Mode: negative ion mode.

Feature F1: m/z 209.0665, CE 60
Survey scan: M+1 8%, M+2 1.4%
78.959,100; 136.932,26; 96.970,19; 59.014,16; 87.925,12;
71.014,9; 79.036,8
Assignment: Reads as inorganic or metal-containing ion. Confidence 0.80. tR 14.4 min.

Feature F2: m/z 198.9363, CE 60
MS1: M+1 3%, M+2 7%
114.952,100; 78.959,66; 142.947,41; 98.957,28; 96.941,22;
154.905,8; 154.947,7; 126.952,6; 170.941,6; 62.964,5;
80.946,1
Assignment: Reads as inorganic or metal-containing ion. Confidence 0.80. tR 14.4 min.

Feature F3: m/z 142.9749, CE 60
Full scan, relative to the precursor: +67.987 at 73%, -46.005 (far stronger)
78.959,100 [O3P- (loss of CH2O2 + H2O)]; 96.970,56 [H2O4P- (loss of CH2O2)]; 98.939,20; 114.951,8; 85.030,7;
71.014,7
Assignment: Best ion formula, uncertain: CH4O6P-. Confidence 0.87. tR 14.4 min.

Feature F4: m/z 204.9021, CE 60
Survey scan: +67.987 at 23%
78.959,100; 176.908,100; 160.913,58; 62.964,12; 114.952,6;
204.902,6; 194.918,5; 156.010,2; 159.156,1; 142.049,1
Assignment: Reads as inorganic or metal-containing ion. Confidence 0.80. tR 14.4 min.

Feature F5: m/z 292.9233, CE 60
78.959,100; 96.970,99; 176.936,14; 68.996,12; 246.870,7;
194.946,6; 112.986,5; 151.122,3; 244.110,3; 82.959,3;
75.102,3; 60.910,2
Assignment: Reads as inorganic or metal-containing ion. Confidence 0.80. tR 14.4 min.

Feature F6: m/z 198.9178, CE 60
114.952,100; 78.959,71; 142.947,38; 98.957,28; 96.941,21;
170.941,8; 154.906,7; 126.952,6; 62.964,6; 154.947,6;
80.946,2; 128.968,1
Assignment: Reads as inorganic or metal-containing ion. Confidence 0.80. The spectrum may be mixed. tR 14.4 min.

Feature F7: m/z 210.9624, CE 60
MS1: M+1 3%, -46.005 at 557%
68.996,100 [CH2NaO2- (loss of CH3O6P)]; 112.986,43 [C2H2NaO4- (loss of H3PO4)]; 78.959,13 [O3P- (loss of C2H5NaO5)]; 116.930,4; 120.955,4;
164.944,3; 96.969,1; 189.034,1
Assignment: Best ion formula, uncertain: C2H5NaO8P-. Another ion of the same compound would help confirm this. Confidence 0.84. tR 14.4 min.

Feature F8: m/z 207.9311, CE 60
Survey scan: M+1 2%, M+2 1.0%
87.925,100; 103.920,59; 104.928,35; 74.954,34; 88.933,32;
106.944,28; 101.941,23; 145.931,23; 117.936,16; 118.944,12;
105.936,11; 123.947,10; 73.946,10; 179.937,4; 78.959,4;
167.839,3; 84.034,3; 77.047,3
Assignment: Reads as inorganic or metal-containing ion. Confidence 0.80. tR 14.4 min.

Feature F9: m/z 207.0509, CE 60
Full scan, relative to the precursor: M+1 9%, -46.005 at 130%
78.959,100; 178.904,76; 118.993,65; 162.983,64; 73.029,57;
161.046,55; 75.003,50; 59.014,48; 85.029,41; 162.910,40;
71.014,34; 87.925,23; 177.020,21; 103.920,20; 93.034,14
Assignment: Ion formula C7H11O7-; adduct and structure open. Much of the strong signal is not assigned to this ion. tR 14.4 min.

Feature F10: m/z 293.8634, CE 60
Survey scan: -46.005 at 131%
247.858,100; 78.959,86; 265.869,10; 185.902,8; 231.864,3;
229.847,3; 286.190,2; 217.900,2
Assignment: Reads as inorganic or metal-containing ion. Confidence 0.80. tR 14.4 min.

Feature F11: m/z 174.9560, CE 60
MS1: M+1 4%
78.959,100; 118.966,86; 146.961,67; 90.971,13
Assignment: Reads as inorganic or metal-containing ion. Confidence 0.80. tR 14.5 min.

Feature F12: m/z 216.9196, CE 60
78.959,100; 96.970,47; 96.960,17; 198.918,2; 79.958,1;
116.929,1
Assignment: Reads as inorganic or metal-containing ion. Confidence 0.80. The spectrum may be mixed. tR 14.5 min.

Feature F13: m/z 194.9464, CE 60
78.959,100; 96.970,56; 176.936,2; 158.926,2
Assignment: Reads as inorganic or metal-containing ion. Confidence 0.80. tR 14.5 min.

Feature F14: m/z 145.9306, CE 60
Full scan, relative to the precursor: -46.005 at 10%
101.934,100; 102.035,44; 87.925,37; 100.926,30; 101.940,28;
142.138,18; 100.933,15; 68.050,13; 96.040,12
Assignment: Reads as inorganic or metal-containing ion. Confidence 0.80. tR 14.5 min.

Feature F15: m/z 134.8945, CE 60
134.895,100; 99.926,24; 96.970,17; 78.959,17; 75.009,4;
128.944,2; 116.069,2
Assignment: Reads as inorganic or metal-containing ion. Confidence 0.80. tR 14.5 min.

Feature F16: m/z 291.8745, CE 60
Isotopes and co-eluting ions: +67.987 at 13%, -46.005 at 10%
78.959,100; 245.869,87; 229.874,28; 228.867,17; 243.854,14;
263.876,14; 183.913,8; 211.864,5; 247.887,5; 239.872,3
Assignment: Reads as inorganic or metal-containing ion. Confidence 0.80. tR 14.5 min.

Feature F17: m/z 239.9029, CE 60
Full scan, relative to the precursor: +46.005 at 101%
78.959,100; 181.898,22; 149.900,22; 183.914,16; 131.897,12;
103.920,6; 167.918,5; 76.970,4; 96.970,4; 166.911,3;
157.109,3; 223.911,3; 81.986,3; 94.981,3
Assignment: Reads as inorganic or metal-containing ion. Confidence 0.80. tR 14.5 min.

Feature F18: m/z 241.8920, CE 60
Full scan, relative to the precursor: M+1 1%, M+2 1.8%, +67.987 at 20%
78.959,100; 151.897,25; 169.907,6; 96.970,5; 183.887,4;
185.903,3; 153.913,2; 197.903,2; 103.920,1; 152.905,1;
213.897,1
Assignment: Reads as inorganic or metal-containing ion. Confidence 0.80. tR 14.5 min.

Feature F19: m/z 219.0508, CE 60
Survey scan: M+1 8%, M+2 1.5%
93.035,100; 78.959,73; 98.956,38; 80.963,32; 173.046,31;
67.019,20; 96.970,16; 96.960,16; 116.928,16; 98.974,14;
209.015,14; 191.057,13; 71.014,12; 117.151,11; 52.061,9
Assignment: Ion formula C8H11O7-; adduct and structure open. Much of the strong signal is not assigned to this ion. tR 14.5 min.

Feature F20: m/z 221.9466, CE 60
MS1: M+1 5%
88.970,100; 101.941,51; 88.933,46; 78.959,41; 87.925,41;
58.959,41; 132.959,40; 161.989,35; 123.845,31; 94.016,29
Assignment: Reads as inorganic or metal-containing ion. Confidence 0.80. tR 14.5 min.

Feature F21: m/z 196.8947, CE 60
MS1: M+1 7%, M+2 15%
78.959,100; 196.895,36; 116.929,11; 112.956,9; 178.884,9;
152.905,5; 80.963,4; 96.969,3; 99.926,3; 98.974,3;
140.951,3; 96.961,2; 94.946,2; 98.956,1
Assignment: Reads as inorganic or metal-containing ion. Confidence 0.80. tR 14.5 min.

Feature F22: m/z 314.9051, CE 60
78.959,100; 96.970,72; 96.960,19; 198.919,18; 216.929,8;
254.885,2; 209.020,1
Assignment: Reads as inorganic or metal-containing ion. Confidence 0.80. tR 14.5 min.

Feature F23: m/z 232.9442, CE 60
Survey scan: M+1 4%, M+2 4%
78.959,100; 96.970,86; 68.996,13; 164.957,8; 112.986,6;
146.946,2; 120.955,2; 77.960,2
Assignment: Reads as inorganic or metal-containing ion. Confidence 0.80. tR 14.5 min.

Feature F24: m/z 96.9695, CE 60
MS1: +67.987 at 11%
78.959,100 [O3P- (loss of H2O)]; 96.970,9 [H2O4P- precursor]; 79.957,1
Assignment: Best ion formula, uncertain: H2O4P-. Another ion of the same compound would help confirm this. Confidence 0.76. tR 14.5 min.

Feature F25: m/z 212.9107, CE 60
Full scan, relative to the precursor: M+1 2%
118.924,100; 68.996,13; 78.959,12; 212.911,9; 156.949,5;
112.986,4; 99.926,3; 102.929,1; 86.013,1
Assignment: Reads as inorganic or metal-containing ion. Confidence 0.80. tR 14.5 min.

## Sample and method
Acquired on: Thermo Q Exactive Orbitrap
Method: negative mode
Run type: pooled QC
This injection: material: Plant; chromatography: Reversed phase; ACQUITY UPLC BEH C18 (100 x 2.1mm,1.7um)
Title: Untargeted metabolomics of Quercus ilex seedlings under drought and Phytophthora cinnamomi inoculation stresses
